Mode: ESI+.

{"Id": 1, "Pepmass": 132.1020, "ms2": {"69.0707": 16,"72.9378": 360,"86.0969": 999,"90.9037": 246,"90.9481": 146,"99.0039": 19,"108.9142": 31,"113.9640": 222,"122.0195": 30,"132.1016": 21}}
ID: Tentatively Leucine, CC(C)CC(N)C(=O)O or a related isomer (C6H13NO2, [M+H]+). Likely class: Carboxylic acids and derivatives. Estimated probability 0.65. Retention 551 s.
Annotated peaks: 132.1016 = C6H14NO2+ precursor | 86.0969 = C5H12N+ (loss of CH2O2)
Possible structures for C6H13NO2 [M+H]+ (probability): Leucine, CC(C)CC(N)C(=O)O, p=65% | Isoleucine, CCC(C)C(N)C(=O)O, p=6% | not listed, p=29%

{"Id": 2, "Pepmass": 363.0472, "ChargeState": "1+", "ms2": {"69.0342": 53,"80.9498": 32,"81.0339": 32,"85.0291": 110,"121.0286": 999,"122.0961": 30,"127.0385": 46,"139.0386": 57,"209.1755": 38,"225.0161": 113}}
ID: Fragments with one fitting formula: 85.0291 C4H5O2+, 69.0342 C4H5O+. Retention 522 s.

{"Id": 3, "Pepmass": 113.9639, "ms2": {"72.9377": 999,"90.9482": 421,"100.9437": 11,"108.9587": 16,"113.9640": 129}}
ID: Reads as iron adduct ion (FeC2H4NO+). Estimated probability 0.96. Retention 545 s.

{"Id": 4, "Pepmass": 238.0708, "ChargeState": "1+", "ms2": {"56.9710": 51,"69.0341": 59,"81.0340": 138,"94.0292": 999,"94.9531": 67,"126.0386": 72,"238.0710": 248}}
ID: Formula candidates: C11H12NO5+ (score 0.80, explains 68%). The first would be C11H11NO5 as [M+H]+. Under C11H12NO5+: fragments: 94.0292 C5H4NO+, 81.0340 C5H5O+, 69.0341 C4H5O+. Retention 532 s.

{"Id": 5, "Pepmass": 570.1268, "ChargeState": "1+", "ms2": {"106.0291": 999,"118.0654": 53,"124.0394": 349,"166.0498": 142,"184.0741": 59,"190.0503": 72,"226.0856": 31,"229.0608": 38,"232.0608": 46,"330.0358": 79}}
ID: Fragments with one fitting formula: 124.0394 C6H6NO2+, 118.0654 C8H8N+. Retention 555 s.

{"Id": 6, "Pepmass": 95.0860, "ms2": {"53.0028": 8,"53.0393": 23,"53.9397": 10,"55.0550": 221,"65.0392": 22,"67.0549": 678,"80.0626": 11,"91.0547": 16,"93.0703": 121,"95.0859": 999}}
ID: Precursor loses C2H4 to 67.0549. Fragments with one fitting formula: 93.0703 C7H9+, 67.0549 C5H7+. Retention 543 s.

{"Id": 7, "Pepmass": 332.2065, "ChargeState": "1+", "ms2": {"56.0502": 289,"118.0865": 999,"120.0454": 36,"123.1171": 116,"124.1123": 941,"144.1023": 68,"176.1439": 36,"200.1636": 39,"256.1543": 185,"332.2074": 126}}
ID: Ion C16H30NO6+, likely [M+H]+ of C16H29NO6; structure open. Estimated probability 0.84. Retention 557 s.
Annotated peaks: 332.2074 = C16H30NO6+ precursor | 256.1543 = C13H22NO4+ (loss of C3H8O2) | 144.1023 = C7H14NO2+ (loss of C9H16O4) | 124.1123 = C8H14N+ | 123.1171 = C9H15+ | 118.0865 = C5H12NO2+ | 56.0502 = C3H6N+

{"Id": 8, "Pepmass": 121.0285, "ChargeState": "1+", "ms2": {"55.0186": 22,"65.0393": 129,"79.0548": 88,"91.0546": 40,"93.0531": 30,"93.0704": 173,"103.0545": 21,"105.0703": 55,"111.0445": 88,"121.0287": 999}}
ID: Ion formula C7H5O2+; adduct and structure open. Retention 551 s.

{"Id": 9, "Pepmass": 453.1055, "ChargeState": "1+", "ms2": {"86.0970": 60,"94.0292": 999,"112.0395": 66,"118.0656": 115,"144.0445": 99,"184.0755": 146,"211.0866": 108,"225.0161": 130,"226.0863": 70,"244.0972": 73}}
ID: Tentatively O=C(OC1C(OP(=O)(O)O)C(O)C(CO)OC1n1ccc2ccccc21)c1ccc[nH]1 or a related isomer (C19H21N2O9P, [M+H]+). Likely class: Indoles and derivatives. Estimated probability 0.51. Retention 531 s.
Annotated peaks: 244.0972 = C14H14NO3+ | 226.0863 = C14H12NO2+ | 225.0161 = C6H10O7P+ | 211.0866 = C13H11N2O+ | 184.0755 = C12H10NO+ | 144.0445 = C9H6NO+ | 118.0656 = C8H8N+ | 112.0395 = C5H6NO2+ | 94.0292 = C5H4NO+ | 86.0970 = C5H12N+
Possible structures for C19H21N2O9P [M+H]+ (probability): O=C(OC1C(OP(=O)(O)O)C(O)C(CO)OC1n1ccc2ccccc21)c1ccc[nH]1, p=26% | O=C(OCC1OC(n2ccc3ccccc32)C(O)C(OP(=O)(O)O)C1O)c1ccc[nH]1, p=14% | not listed, p=60%

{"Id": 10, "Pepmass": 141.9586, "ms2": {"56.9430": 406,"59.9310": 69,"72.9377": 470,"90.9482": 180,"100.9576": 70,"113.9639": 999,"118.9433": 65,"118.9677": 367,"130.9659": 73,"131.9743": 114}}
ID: Likely inorganic or metal-containing ion. Estimated probability 0.80. Retention 546 s.

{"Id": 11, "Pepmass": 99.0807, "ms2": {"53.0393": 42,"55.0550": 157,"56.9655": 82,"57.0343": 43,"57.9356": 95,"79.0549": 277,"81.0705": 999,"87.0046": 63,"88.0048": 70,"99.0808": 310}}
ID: Ion C6H11O+, likely [M+H]+ of C6H10O; structure open. Estimated probability 0.79. Retention 549 s.
Annotated peaks: 99.0808 = C6H11O+ precursor | 81.0705 = C6H9+ (loss of H2O) | 57.0343 = C3H5O+ (loss of C3H6) | 55.0550 = C4H7+ (loss of C2H4O) | 53.0393 = C4H5+ (loss of C2H6O)
Possible structures for C6H10O [M+H]+ (probability): Cyclohexanone, O=C1CCCCC1, p=10% | not listed, p=90%

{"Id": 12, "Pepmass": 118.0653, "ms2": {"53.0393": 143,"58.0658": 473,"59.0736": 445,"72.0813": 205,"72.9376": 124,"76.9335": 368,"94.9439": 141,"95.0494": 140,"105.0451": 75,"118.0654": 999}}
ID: Ion formula C8H8N+; adduct and structure open. Retention 547 s.

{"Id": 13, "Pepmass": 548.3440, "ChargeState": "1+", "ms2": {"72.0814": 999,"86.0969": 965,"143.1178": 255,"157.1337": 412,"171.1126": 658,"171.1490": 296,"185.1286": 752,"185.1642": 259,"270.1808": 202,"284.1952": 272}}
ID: Tentative composition C28H46N5O6+. Estimated probability 0.74. Retention 523 s.
Annotated peaks: 185.1286 = C9H17N2O2+ | 171.1490 = C9H19N2O+ | 171.1126 = C8H15N2O2+ | 157.1337 = C8H17N2O+ | 143.1178 = C7H15N2O+ | 86.0969 = C5H12N+ | 72.0814 = C4H10N+
Possible structures for C28H45N5O6 [M+H]+ (probability): CCC(C)C(N)C(=O)NC(C)C(=O)NC(C(=O)NC(C(=O)NC(Cc1ccccc1)C(=O)O)C(C)C)C(C)C (in silico), p=11% | not listed, p=89%

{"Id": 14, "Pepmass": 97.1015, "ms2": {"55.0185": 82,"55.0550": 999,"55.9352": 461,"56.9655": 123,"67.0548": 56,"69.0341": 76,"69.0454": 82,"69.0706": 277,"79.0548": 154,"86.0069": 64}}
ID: Precursor loses C2H4 to 69.0706, C3H6 to 55.0550. Fragments with one fitting formula: 69.0706 C5H9+, 67.0548 C5H7+. Retention 544 s.

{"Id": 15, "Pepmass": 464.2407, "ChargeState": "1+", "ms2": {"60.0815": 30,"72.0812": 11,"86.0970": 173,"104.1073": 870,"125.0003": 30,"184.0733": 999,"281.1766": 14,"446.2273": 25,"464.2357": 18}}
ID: Formula candidates: C21H39NO8P+ (score 0.86, explains 95%); C26H35NNaO5+ (score 0.08, explains 95%). The first would be C21H38NO8P as [M+H]+. Under C21H39NO8P+: fragment formulas: 184.0733 C5H15NO4P+, 104.1073 C5H14NO+, 86.0970 C5H12N+. Retention 546 s.

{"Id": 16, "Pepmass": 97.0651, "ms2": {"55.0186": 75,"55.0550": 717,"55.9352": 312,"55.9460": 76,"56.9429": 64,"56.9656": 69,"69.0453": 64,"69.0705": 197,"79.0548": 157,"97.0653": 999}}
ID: Tentative composition C6H9O+. Estimated probability 0.81. Retention 547 s.
Annotated peaks: 97.0653 = C6H9O+ precursor | 79.0548 = C6H7+ (loss of H2O) | 69.0705 = C5H9+ (loss of CO) | 55.0550 = C4H7+ (loss of C2H2O) | 55.0186 = C3H3O+ (loss of C3H6)

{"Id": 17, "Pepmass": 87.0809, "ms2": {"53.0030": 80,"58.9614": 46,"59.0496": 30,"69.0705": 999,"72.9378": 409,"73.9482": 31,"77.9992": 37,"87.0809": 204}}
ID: Precursor loses H2O to 69.0705. Fragments with one fitting formula: 69.0705 C5H9+. Retention 553 s.

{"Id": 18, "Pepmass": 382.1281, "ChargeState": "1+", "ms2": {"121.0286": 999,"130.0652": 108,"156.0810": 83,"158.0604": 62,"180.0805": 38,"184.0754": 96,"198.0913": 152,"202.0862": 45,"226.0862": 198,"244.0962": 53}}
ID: Tentative composition C21H20NO6+. Estimated probability 0.80. Retention 551 s.
Annotated peaks: 226.0862 = C14H12NO2+ (loss of C7H8O4) | 202.0862 = C12H12NO2+ (loss of C9H8O4) | 198.0913 = C13H12NO+ (loss of C8H8O5) | 184.0754 = C12H10NO+ (loss of C9H10O5) | 158.0604 = C10H8NO+ | 156.0810 = C11H10N+ | 130.0652 = C9H8N+ | 121.0286 = C7H5O2+

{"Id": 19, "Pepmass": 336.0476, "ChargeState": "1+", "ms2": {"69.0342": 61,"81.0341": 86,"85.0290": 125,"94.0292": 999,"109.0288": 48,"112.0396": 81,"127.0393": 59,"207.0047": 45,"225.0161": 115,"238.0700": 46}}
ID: Tentative composition C11H15NO9P+. Estimated probability 0.65. Retention 531 s.
Annotated peaks: 225.0161 = C6H10O7P+ (loss of C5H5NO2) | 127.0393 = C6H7O3+ | 112.0396 = C5H6NO2+ | 109.0288 = C6H5O2+ | 94.0292 = C5H4NO+ | 85.0290 = C4H5O2+ | 81.0341 = C5H5O+ | 69.0342 = C4H5O+

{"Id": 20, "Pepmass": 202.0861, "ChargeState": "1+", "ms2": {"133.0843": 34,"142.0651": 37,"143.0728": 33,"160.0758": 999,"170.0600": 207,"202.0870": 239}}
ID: Tentative composition C12H12NO2+. Estimated probability 0.73. Retention 534 s.
Annotated peaks: 202.0870 = C12H12NO2+ precursor | 170.0600 = C11H8NO+ (loss of CH4O) | 160.0758 = C10H10NO+ (loss of C2H2O)

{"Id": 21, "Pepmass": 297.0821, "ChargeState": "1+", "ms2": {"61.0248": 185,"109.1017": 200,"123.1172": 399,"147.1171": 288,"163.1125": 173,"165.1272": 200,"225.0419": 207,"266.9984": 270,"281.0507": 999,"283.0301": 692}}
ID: Likely siloxane background ion. This scan alone may not settle the call. Estimated probability 0.93. Retention 525 s.

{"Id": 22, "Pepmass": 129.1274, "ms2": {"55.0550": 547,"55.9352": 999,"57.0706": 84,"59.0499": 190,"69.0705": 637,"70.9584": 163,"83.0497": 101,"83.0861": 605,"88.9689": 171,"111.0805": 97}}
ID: Ion C8H17O+, likely [M+H]+ of C8H16O; structure open. Estimated probability 0.91. Retention 530 s.
Annotated peaks: 83.0861 = C6H11+ (loss of C2H6O) | 69.0705 = C5H9+ (loss of C3H8O) | 59.0499 = C3H7O+ (loss of C5H10) | 57.0706 = C4H9+ (loss of C4H8O) | 55.0550 = C4H7+ (loss of C4H10O)
Possible structures for C8H16O [M+H]+ (probability): 1-Octen-3-ol, C=CC(O)CCCCC, p=18% | not listed, p=82%

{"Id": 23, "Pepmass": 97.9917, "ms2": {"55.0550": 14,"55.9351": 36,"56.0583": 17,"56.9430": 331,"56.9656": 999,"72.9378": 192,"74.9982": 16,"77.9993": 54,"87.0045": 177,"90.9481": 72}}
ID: Likely inorganic or metal-containing ion. Estimated probability 0.80. Retention 529 s.

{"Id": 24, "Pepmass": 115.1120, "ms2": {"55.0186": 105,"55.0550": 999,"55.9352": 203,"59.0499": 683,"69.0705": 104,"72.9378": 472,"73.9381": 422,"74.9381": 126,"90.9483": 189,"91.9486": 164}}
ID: Ion C7H15O+, likely [M+H]+ of C7H14O; structure open. Estimated probability 0.85. Retention 550 s.
Annotated peaks: 69.0705 = C5H9+ (loss of C2H6O) | 59.0499 = C3H7O+ (loss of C4H8) | 55.0550 = C4H7+ (loss of C3H8O)
Possible structures for C7H14O [M+H]+ (probability): 5-Methyl-2-hexanone, CC(=O)CCC(C)C, p=20% | Heptanal, CCCCCCC=O, p=9% | 4-methyl-2-hexanone, CCC(C)CC(C)=O, p=6% | 3-Heptanone, CCCCC(=O)CC, p=5% | 5-Methylhexan-3-one, CCC(=O)CC(C)C, p=3% | not listed, p=57%

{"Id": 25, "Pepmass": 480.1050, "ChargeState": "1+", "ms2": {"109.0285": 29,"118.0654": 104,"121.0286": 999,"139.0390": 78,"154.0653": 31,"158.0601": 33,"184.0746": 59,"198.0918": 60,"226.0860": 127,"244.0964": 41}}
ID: Tentative composition C21H23NO10P+. Estimated probability 0.58. Retention 551 s.
Annotated peaks: 198.0918 = C13H12NO+ | 184.0746 = C5H15NO4P+ | 139.0390 = C7H7O3+ | 121.0286 = C7H5O2+ | 118.0654 = C8H8N+
Possible structures for C21H22NO10P [M+H]+ (probability): O=C(OC1C(OP(=O)(O)O)C(O)C(CO)OC1n1ccc2ccccc21)c1ccc(O)cc1, p=30% | O=C(OCC1OC(n2ccc3ccccc32)C(O)C(OP(=O)(O)O)C1O)c1ccc(O)cc1, p=13% | not listed, p=57%

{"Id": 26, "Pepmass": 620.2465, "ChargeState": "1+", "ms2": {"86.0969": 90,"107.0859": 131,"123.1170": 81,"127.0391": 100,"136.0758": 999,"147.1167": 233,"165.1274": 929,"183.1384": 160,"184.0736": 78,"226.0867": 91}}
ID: Fragments with one fitting formula: 136.0758 C8H10NO+, 127.0391 C6H7O3+, 123.1170 C9H15+, 107.0859 C8H11+, 86.0969 C5H12N+. Formula candidates: C32H39NNaO10+ (score 0.16, explains 93%). Retention 555 s.

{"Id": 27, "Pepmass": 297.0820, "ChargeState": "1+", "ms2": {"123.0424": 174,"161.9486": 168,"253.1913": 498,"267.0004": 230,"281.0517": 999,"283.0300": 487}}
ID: [M+Na]+ of C12H13F3N2O2; best candidate, uncertain: Fluzinamide, CNC(=O)N1CC(Oc2cccc(C(F)(F)F)c2)C1. Retention 555 s.

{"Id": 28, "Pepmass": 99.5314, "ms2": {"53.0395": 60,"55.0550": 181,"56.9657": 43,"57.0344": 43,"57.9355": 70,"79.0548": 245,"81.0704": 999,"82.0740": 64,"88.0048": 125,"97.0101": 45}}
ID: Unassigned. Retention 525 s.

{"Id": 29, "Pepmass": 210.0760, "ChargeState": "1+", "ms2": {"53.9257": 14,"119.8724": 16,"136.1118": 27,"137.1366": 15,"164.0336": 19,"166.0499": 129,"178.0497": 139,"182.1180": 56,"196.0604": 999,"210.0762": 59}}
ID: Ion C10H12NO4+, likely [M+H]+ of C10H11NO4; structure open. Estimated probability 0.70. Retention 538 s.
Annotated peaks: 210.0762 = C10H12NO4+ precursor | 196.0604 = C9H10NO4+ (loss of CH2) | 178.0497 = C9H8NO3+ (loss of CH4O) | 166.0499 = C8H8NO3+ (loss of C2H4O)
Possible structures for C10H11NO4 [M+H]+ (probability): COC(=O)c1ncc(O)c2c1OCCC2, p=18% | methyl 5-acetyl-6-methyl-2-oxo-1H-pyridine-3-carboxylate, COC(=O)c1cc(C(C)=O)c(C)[nH]c1=O, p=17% | COC(=O)c1coc2c1C(=O)NCCC2, p=7% | not listed, p=58%

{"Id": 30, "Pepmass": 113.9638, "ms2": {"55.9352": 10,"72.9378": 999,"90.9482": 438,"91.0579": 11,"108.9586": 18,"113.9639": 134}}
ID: Reads as iron adduct ion (FeC2H4NO+). Estimated probability 0.96. Retention 524 s.

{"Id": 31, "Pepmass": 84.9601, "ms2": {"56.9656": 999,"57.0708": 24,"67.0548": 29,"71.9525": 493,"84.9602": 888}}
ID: Likely inorganic or metal-containing ion. Estimated probability 0.80. Retention 538 s.

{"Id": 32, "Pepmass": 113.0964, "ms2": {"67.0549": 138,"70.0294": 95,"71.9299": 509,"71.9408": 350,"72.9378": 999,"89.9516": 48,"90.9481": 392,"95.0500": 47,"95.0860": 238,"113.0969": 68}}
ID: Tentative composition C7H13O+. Much of the strong signal is not assigned to this ion. Retention 552 s.

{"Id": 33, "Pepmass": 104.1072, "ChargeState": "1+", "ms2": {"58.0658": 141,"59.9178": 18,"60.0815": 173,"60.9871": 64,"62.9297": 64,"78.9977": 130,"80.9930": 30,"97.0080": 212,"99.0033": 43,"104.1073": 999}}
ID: Ion formula C5H14NO+; adduct and structure open. Retention 546 s.

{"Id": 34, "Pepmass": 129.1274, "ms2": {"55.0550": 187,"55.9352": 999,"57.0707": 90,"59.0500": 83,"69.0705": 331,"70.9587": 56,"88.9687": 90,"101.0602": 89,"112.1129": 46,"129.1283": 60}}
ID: Ion C8H17O+, likely [M+H]+ of C8H16O; structure open. Retention 559 s.

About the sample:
Organism: Caenorhabditis elegans
Instrument: Q Exactive HF
Material: worm body (endo-metabolome)
Method: MS2 acquisition: top5
Genotype: wild type (N2)
Project: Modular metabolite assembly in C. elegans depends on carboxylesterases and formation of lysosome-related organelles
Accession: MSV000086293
